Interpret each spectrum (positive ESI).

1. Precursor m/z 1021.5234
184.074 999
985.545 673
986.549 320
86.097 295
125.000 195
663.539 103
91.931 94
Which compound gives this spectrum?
Precursor loses HCl to 985.545. Low-mass fragments fit 86.097 C5H12N+. No confident formula. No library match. Observed at 408 s.

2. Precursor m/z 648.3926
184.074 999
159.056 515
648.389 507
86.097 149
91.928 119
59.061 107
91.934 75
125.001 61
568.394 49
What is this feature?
Low-mass fragments fit 86.097 C5H12N+, 59.061 C2H7N2+. No confident formula. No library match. Observed at 491 s.

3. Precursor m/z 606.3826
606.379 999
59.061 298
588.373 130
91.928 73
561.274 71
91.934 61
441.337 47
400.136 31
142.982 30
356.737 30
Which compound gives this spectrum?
Precursor loses H2O to 588.373. Low-mass fragments fit 59.061 C2H7N2+. No confident formula. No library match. Observed at 515 s.

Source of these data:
Source: Homo sapiens
Instrument: Q-Exactive
Preparation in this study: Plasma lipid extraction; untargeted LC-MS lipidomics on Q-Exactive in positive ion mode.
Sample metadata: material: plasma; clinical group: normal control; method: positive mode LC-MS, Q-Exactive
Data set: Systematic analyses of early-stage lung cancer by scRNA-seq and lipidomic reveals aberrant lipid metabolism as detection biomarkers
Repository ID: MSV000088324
